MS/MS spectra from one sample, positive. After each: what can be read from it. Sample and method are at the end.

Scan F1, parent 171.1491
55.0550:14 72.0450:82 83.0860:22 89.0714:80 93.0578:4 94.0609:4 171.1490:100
Likely formula C9H18N2O ([M+H]+, ion C9H19N2O+). tR 9.3 min.
Annotated peaks: m/z 171.1490 C9H19N2O+ (precursor); m/z 89.0714 C3H9N2O+ loss of C6H10; m/z 83.0860 C6H11+ loss of C3H8N2O; m/z 72.0450 C3H6NO+ loss of C6H13N; m/z 55.0550 C4H7+ loss of C5H12N2O
Ranked candidates for C9H18N2O [M+H]+: 3-Cyclohexyl-1,1-dimethylurea, CN(C)C(=O)NC1CCCCC1 28%; none of these 72%

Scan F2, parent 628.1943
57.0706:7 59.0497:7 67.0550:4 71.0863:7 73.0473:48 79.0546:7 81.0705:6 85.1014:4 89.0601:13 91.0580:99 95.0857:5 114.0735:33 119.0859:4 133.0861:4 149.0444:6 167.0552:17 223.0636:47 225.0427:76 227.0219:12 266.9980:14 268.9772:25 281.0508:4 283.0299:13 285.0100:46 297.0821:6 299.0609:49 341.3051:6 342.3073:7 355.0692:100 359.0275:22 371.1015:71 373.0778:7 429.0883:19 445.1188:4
Likely siloxane background ion. tR 9.3 min.

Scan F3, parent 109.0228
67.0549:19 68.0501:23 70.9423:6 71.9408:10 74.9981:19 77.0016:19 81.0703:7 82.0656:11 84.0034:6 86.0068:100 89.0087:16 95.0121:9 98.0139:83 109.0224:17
Not annotated. tR 9.3 min.

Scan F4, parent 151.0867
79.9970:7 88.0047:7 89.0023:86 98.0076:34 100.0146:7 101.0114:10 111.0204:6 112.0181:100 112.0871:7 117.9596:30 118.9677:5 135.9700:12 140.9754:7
Tentative composition C8H11N2O+. Some main peaks are unassigned, so the spectrum may be mixed. tR 9.3 min.

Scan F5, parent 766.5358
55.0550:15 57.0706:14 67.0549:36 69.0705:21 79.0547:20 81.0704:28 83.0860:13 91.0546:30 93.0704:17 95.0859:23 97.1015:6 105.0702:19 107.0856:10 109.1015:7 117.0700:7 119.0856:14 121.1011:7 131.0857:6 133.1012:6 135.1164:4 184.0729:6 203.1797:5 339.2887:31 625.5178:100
Composition C43H77NO8P+; not identified further. Class: Glycerophospholipids. tR 9.3 min.
Annotated peaks: m/z 339.2887 C21H39O3+; m/z 203.1797 C15H23+; m/z 184.0729 C5H15NO4P+; m/z 135.1164 C10H15+; m/z 133.1012 C10H13+; m/z 131.0857 C10H11+; m/z 121.1011 C9H13+; m/z 119.0856 C9H11+; m/z 117.0700 C9H9+; m/z 109.1015 C8H13+; m/z 107.0856 C8H11+; m/z 105.0702 C8H9+; m/z 97.1015 C7H13+; m/z 95.0859 C7H11+; m/z 93.0704 C7H9+; m/z 91.0546 C7H7+; m/z 83.0860 C6H11+; m/z 81.0704 C6H9+; m/z 79.0547 C6H7+; m/z 69.0705 C5H9+; m/z 67.0549 C5H7+; m/z 57.0706 C4H9+; m/z 55.0550 C4H7+

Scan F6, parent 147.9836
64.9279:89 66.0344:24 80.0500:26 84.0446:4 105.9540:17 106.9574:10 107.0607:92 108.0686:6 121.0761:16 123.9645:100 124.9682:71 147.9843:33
Not annotated. tR 9.4 min.

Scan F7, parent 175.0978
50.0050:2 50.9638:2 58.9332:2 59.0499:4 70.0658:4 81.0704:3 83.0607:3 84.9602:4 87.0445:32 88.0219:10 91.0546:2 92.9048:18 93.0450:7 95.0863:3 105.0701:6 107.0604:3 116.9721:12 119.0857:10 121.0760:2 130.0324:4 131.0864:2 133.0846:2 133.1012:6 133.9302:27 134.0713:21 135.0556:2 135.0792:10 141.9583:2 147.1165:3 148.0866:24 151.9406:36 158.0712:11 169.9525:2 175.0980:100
Composition C9H11N4+; not identified further. A better scan would help confirm this. tR 9.4 min.

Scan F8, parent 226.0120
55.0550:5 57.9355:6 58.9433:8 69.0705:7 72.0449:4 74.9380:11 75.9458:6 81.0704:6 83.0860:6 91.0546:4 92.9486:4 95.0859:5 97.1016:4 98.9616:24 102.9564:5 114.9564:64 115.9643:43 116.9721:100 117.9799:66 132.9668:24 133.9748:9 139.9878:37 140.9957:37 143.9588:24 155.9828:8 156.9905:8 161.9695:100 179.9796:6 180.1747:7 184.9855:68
Likely inorganic or metal-containing ion. tR 9.4 min.

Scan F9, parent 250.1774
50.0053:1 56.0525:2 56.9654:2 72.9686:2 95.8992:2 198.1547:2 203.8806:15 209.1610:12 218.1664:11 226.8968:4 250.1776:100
Composition C13H25NNaO2+; not identified further. This ion alone may not settle the call. tR 9.5 min.

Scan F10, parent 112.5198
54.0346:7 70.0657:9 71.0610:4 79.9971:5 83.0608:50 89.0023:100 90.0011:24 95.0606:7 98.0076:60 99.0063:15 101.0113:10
Unknown. tR 9.5 min.

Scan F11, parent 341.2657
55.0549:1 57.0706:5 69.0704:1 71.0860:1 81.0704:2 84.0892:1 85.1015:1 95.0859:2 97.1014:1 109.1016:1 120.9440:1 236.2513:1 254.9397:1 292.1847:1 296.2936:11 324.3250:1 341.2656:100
Low-mass fragments fit 109.1016 C8H13+, 97.1014 C7H13+, 95.0859 C7H11+, 85.1015 C6H13+, 81.0704 C6H9+, 71.0860 C5H11+, 69.0704 C5H9+, 57.0706 C4H9+, 55.0549 C4H7+. tR 9.5 min.

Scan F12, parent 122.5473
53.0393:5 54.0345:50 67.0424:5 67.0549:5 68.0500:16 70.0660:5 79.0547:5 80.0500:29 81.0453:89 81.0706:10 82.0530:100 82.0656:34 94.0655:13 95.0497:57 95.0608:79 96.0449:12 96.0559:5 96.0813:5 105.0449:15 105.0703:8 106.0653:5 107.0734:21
No annotation. tR 9.5 min.

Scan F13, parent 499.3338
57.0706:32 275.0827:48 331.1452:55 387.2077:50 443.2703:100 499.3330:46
Tentative composition C31H48O3P+. Class: Benzene and substituted derivatives. tR 9.6 min.
Annotated peaks: m/z 499.3330 C31H48O3P+ (precursor); m/z 443.2703 C27H40O3P+ loss of C4H8; m/z 387.2077 C23H32O3P+ loss of C8H16; m/z 331.1452 C19H24O3P+ loss of C12H24; m/z 275.0827 C15H16O3P+; m/z 57.0706 C4H9+

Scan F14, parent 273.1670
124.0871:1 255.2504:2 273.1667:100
Composition C12H26NaO5+; not identified further. This ion alone may not settle the call. tR 9.6 min.

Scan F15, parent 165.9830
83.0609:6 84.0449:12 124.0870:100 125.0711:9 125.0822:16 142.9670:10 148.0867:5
Unknown. tR 9.6 min.

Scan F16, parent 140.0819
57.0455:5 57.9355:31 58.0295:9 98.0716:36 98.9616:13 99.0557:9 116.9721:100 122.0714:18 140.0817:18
Likely formula C6H9N3O ([M+H]+, ion C6H10N3O+). Some main peaks are unassigned, so the spectrum may be mixed. tR 9.6 min.

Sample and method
MS platform: Q Exactive
This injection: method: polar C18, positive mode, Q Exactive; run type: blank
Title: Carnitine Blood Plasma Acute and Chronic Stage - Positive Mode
